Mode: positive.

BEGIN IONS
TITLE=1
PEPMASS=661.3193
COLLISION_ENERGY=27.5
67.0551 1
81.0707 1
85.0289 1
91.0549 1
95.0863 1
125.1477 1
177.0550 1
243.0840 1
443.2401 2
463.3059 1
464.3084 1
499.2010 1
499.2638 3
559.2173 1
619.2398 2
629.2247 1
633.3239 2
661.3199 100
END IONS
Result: Mass differences fit CO to 633.3239. Small ions: 91.0549 C7H7+, 85.0289 C4H5O2+. Often a marker: 91.0549 (benzyl or tropylium); isomers are possible.

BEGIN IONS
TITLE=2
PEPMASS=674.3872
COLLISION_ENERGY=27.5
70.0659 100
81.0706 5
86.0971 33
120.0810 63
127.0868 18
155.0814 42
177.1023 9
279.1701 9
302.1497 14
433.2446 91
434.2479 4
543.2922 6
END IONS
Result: Likely formula C33H51N7O8 ([M+H]+, ion C33H52N7O8+).
Peaks: 70.0659 = C4H8N+; 81.0706 = C6H9+; 86.0971 = C5H12N+; 120.0810 = C8H10N+; 127.0868 = C6H11N2O+; 155.0814 = C7H11N2O2+; 177.1023 = C10H13N2O+; 279.1701 = C15H23N2O3+; 302.1497 = C16H20N3O3+; 433.2446 = C22H33N4O5+; 543.2922 = C27H39N6O6+

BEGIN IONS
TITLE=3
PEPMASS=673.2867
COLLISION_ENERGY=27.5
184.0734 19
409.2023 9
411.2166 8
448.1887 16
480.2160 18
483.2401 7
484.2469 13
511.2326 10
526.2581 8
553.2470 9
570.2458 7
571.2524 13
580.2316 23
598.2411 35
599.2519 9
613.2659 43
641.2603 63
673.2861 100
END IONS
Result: Candidate ion formulas, none certain: C36H41N4O9+ (97% of fragment height). Mass differences fit CH4O to 641.2603, C2H4O2 to 613.2659.

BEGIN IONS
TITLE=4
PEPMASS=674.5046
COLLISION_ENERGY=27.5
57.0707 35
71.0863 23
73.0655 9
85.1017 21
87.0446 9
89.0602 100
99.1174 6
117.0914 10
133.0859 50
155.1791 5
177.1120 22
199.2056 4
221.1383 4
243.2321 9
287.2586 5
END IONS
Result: [M+NH4]+ of C33H68O12; a weak lead is CCCCCCCCCCCOCCOCCOCCOCCOCCOCCOCCOCCOCCOCCOCCO or something close to it. Likely class: Organooxygen compounds.
Structure candidates for C33H68O12 [M+NH4]+, most likely first: CCCCCCCCCCCOCCOCCOCCOCCOCCOCCOCCOCCOCCOCCOCCO (0.65); other (0.35)
Peaks: 57.0707 = C4H9+; 71.0863 = C5H11+; 73.0655 = C4H9O+; 85.1017 = C6H13+; 87.0446 = C4H7O2+; 89.0602 = C4H9O2+; 99.1174 = C7H15+; 117.0914 = C6H13O2+; 133.0859 = C6H13O3+; 155.1791 = C11H23+; 177.1120 = C8H17O4+; 199.2056 = C13H27O+; 221.1383 = C10H21O5+; 243.2321 = C15H31O2+; 287.2586 = C17H35O3+

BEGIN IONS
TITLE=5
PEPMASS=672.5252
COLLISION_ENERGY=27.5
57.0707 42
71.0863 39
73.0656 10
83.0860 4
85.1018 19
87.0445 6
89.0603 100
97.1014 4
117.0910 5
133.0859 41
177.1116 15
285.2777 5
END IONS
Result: [M+NH4]+ of C34H70O11; a weak lead is CCCCCCCCCCCCCCOCCOCCOCCOCCOCCOCCOCCOCCOCCOCCO or something close to it. Likely class: Organooxygen compounds.
Structure candidates for C34H70O11 [M+NH4]+, most likely first: CCCCCCCCCCCCCCOCCOCCOCCOCCOCCOCCOCCOCCOCCOCCO (0.60); other (0.40)
Peaks: 57.0707 = C4H9+; 71.0863 = C5H11+; 73.0656 = C4H9O+; 83.0860 = C6H11+; 85.1018 = C6H13+; 87.0445 = C4H7O2+; 89.0603 = C4H9O2+; 97.1014 = C7H13+; 117.0910 = C6H13O2+; 133.0859 = C6H13O3+; 177.1116 = C8H17O4+

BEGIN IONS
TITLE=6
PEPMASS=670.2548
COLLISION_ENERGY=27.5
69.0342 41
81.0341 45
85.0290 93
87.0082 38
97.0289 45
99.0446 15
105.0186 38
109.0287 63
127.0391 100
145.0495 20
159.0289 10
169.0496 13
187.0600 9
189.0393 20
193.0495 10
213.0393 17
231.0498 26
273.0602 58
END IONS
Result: Tentative composition C27H44NO18+.
Peaks: 69.0342 = C4H5O+; 81.0341 = C5H5O+; 85.0290 = C4H5O2+; 87.0082 = C3H3O3+; 97.0289 = C5H5O2+; 99.0446 = C5H7O2+; 105.0186 = C3H5O4+; 109.0287 = C6H5O2+; 127.0391 = C6H7O3+; 145.0495 = C6H9O4+; 159.0289 = C6H7O5+; 169.0496 = C8H9O4+; 187.0600 = C8H11O5+; 189.0393 = C7H9O6+; 193.0495 = C10H9O4+; 213.0393 = C9H9O6+; 231.0498 = C9H11O7+; 273.0602 = C11H13O8+

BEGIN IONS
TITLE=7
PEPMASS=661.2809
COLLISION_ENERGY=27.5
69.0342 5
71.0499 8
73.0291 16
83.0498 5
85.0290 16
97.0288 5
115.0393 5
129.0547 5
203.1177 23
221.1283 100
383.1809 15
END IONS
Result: Candidate ion formulas, none certain: C29H45N2O15+ (80% of fragment height). Small ions: 85.0290 C4H5O2+.

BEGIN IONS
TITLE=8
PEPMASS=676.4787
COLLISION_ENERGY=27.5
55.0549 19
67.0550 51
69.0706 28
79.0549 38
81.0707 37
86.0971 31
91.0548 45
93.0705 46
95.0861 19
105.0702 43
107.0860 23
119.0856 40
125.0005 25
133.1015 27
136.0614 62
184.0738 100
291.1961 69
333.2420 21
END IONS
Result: Small ions: 133.1015 C10H13+, 119.0856 C9H11+, 107.0860 C8H11+, 105.0702 C8H9+, 95.0861 C7H11+, 93.0705 C7H9+, 91.0548 C7H7+. Often a marker: 91.0548 (benzyl or tropylium); isomers are possible.

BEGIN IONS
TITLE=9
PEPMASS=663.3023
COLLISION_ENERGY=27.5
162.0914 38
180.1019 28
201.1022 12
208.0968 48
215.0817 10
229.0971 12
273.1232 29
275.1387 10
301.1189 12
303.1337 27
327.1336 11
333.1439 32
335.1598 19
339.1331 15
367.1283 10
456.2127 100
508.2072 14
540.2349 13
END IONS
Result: Unassigned.

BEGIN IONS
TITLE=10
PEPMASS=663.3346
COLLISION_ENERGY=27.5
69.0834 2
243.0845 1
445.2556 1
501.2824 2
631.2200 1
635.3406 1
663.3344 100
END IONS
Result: Tentative composition C33H52NaO12+.
Peaks: 243.0845 = C9H16NaO6+; 445.2556 = C24H38NaO6+; 501.2824 = C27H42NaO7+; 635.3406 = C32H52NaO11+ (loss of CO); 663.3344 = precursor

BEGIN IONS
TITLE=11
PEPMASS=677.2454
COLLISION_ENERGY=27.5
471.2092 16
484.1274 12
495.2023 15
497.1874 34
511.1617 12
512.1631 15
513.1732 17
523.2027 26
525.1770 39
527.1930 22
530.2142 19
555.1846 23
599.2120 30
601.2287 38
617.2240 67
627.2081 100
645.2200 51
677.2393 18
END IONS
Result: Candidate ion formulas, none certain: C34H37N4O11+ (92% of fragment height). Mass differences fit CH4O to 645.2200, C2H4O2 to 617.2240.

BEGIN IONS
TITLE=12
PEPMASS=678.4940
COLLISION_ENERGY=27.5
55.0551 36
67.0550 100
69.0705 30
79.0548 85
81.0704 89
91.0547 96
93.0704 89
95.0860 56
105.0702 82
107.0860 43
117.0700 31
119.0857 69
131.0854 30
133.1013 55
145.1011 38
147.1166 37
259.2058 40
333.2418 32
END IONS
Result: Small ions: 147.1166 C11H15+, 145.1011 C11H13+, 133.1013 C10H13+, 131.0854 C10H11+, 119.0857 C9H11+, 117.0700 C9H9+, 107.0860 C8H11+, 105.0702 C8H9+, 95.0860 C7H11+, 93.0704 C7H9+, 91.0547 C7H7+, 81.0704 C6H9+, 79.0548 C6H7+, 69.0705 C5H9+. Often a marker: 91.0547 (benzyl or tropylium); isomers are possible.

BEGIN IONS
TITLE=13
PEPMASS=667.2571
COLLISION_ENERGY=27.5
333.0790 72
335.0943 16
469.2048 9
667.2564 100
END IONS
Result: Candidate ion formulas, none certain: C30H44NaO15+ (90% of fragment height).

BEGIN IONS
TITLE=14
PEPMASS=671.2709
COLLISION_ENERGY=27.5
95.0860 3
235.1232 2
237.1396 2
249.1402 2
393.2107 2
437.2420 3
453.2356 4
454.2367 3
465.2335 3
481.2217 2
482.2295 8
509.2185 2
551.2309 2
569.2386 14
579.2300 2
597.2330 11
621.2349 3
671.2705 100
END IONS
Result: Mass differences fit C6H10O5 to 509.2185. Small ions: 95.0860 C7H11+.

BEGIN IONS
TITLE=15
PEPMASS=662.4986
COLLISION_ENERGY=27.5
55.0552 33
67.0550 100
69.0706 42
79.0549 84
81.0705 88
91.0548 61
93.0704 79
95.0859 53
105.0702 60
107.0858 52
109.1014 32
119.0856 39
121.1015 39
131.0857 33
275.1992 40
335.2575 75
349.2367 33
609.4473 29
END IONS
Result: Tentative composition C39H68NO7+.
Peaks: 55.0552 = C4H7+; 67.0550 = C5H7+; 69.0706 = C5H9+; 79.0549 = C6H7+; 81.0705 = C6H9+; 91.0548 = C7H7+; 93.0704 = C7H9+; 95.0859 = C7H11+; 105.0702 = C8H9+; 107.0858 = C8H11+; 109.1014 = C8H13+; 119.0856 = C9H11+; 121.1015 = C9H13+; 131.0857 = C10H11+; 335.2575 = C21H35O3+; 349.2367 = C21H33O4+

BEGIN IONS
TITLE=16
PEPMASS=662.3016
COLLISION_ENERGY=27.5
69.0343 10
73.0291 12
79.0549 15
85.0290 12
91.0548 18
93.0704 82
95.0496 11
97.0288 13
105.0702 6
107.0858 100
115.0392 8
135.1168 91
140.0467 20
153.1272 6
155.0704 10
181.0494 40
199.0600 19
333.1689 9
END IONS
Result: Candidate ion formulas, none certain: C30H48NO15+ (86% of fragment height). The first would be C30H44O15 as [M+NH4]+. If C30H48NO15+: peaks explained: 199.0600 C9H11O5+, 181.0494 C9H9O4+, 155.0704 C8H11O3+, 153.1272 C10H17O+, 135.1168 C10H15+, 115.0392 C5H7O3+, 107.0858 C8H11+, 105.0702 C8H9+, 97.0288 C5H5O2+, 95.0496 C6H7O+, 93.0704 C7H9+, 91.0548 C7H7+, 85.0290 C4H5O2+, 79.0549 C6H7+, 73.0291 C3H5O2+, 69.0343 C4H5O+.

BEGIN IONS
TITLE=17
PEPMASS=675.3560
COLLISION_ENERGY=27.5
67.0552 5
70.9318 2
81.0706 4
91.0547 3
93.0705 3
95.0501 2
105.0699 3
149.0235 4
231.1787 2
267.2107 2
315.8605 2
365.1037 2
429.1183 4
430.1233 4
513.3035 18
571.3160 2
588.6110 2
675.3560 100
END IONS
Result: Mass differences fit C6H10O5 to 513.3035. Small ions: 105.0699 C8H9+, 93.0705 C7H9+, 91.0547 C7H7+. Often a marker: 91.0547 (benzyl or tropylium); isomers are possible.

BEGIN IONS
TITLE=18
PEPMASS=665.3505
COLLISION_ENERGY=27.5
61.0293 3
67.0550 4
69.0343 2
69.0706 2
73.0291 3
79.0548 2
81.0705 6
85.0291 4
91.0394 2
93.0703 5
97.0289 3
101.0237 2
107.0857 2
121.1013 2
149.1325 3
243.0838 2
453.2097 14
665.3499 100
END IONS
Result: Likely formula C33H54O12 ([M+Na]+, ion C33H54NaO12+).
Peaks: 61.0293 = C2H5O2+; 67.0550 = C5H7+; 69.0343 = C4H5O+; 69.0706 = C5H9+; 73.0291 = C3H5O2+; 79.0548 = C6H7+; 81.0705 = C6H9+; 85.0291 = C4H5O2+; 91.0394 = C3H7O3+; 93.0703 = C7H9+; 97.0289 = C5H5O2+; 101.0237 = C4H5O3+; 107.0857 = C8H11+; 121.1013 = C9H13+; 149.1325 = C11H17+; 243.0838 = C9H16NaO6+; 453.2097 = C21H34NaO9+; 665.3499 = precursor

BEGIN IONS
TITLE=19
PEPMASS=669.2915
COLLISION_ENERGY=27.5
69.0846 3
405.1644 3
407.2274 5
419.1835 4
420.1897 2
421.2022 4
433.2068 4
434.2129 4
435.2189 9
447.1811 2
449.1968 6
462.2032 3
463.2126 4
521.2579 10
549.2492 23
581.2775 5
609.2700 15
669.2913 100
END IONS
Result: Tentative composition C37H41N4O8+.
Peaks: 419.1835 = C24H25N3O4+•; 434.2129 = C30H28NO2+; 435.2189 = C28H27N4O+; 462.2032 = C26H28N3O5+; 521.2579 = C34H35NO4+•; 581.2775 = C34H37N4O5+ (loss of C3H4O3); 609.2700 = C35H37N4O6+ (loss of C2H4O2); 669.2913 = precursor

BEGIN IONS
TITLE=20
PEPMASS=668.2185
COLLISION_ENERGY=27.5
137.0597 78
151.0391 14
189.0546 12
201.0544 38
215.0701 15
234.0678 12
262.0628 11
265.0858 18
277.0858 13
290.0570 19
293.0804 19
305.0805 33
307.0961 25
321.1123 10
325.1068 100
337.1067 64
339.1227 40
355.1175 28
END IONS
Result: Likely formula C30H34O16 ([M+NH4]+, ion C30H38NO16+). Likely class: 2-arylbenzofuran flavonoids.
Peaks: 137.0597 = C8H9O2+; 151.0391 = C8H7O3+; 189.0546 = C11H9O3+; 201.0544 = C12H9O3+; 215.0701 = C13H11O3+; 234.0678 = C16H10O2+•; 262.0628 = C17H10O3+•; 265.0858 = C17H13O3+; 277.0858 = C18H13O3+; 290.0570 = C18H10O4+•; 293.0804 = C18H13O4+; 305.0805 = C19H13O4+; 307.0961 = C19H15O4+; 321.1123 = C20H17O4+; 325.1068 = C19H17O5+; 337.1067 = C20H17O5+; 339.1227 = C20H19O5+; 355.1175 = C20H19O6+

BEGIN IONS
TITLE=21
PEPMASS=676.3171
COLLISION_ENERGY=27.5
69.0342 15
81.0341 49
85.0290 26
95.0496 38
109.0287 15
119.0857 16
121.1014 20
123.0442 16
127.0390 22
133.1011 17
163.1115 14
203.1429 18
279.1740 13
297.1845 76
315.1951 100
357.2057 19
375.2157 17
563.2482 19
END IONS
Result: Tentative composition C31H50NO15+.
Peaks: 69.0342 = C4H5O+; 81.0341 = C5H5O+; 85.0290 = C4H5O2+; 95.0496 = C6H7O+; 109.0287 = C6H5O2+; 119.0857 = C9H11+; 121.1014 = C9H13+; 123.0442 = C7H7O2+; 127.0390 = C6H7O3+; 133.1011 = C10H13+; 163.1115 = C11H15O+; 203.1429 = C14H19O+; 279.1740 = C20H23O+; 297.1845 = C20H25O2+; 315.1951 = C20H27O3+; 357.2057 = C22H29O4+; 563.2482 = C29H39O11+

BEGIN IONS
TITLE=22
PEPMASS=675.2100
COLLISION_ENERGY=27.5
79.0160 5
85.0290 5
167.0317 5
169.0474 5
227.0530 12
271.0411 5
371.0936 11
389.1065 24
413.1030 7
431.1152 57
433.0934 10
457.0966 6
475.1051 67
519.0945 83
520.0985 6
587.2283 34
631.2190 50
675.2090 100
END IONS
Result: Tentative composition C27H40NaO18+.

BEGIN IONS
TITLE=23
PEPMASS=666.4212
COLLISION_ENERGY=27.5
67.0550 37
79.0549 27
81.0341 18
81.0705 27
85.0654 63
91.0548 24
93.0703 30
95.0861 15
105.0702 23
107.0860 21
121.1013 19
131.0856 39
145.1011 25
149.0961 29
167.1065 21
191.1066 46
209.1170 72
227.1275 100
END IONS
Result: Likely formula C36H56O10 ([M+NH4]+, ion C36H60NO10+).
Peaks: 67.0550 = C5H7+; 79.0549 = C6H7+; 81.0341 = C5H5O+; 81.0705 = C6H9+; 85.0654 = C5H9O+; 91.0548 = C7H7+; 93.0703 = C7H9+; 95.0861 = C7H11+; 105.0702 = C8H9+; 107.0860 = C8H11+; 121.1013 = C9H13+; 131.0856 = C10H11+; 145.1011 = C11H13+; 149.0961 = C10H13O+; 167.1065 = C10H15O2+; 191.1066 = C12H15O2+; 209.1170 = C12H17O3+; 227.1275 = C12H19O4+

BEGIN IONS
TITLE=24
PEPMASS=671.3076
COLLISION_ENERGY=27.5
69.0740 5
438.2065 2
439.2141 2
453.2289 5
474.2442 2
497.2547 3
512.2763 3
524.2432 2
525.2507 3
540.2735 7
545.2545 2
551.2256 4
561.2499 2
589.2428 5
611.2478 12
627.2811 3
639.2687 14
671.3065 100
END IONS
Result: Likely formula C37H42N4O8 ([M+H]+, ion C37H43N4O8+). Likely class: Tetrapyrroles and derivatives.
Structure candidates for C37H42N4O8 [M+H]+, most likely first: CCC1c2cc3[nH]c(c(C(=O)C(=O)OC)c4nc(cc5[nH]c(cc(n2)C1C)c(C(C)=O)c5C)C(C)C4CCC(=O)OC)c(C(=O)OC)c3C (0.14); other (0.86)
Peaks: 438.2065 = C29H28NO3+; 439.2141 = C27H27N4O2+; 474.2442 = C33H32NO2+; 512.2763 = C28H38N3O6+; 524.2432 = C33H34NO5+; 525.2507 = C31H33N4O4+; 551.2256 = C29H33N3O8+•; 589.2428 = C32H35N3O8+•; 627.2811 = C35H39N4O7+ (loss of C2H4O); 671.3065 = precursor

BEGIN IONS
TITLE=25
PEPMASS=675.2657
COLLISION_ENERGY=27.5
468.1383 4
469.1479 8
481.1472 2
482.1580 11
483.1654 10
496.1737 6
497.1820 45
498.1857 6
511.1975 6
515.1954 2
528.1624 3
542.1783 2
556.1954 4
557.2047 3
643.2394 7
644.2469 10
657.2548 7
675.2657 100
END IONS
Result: Mass differences fit H2O to 657.2548, CH4O to 643.2394.

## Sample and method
Source given for the study: Leonurus japonicus
Mass spectrometer: Q Exactive
Study: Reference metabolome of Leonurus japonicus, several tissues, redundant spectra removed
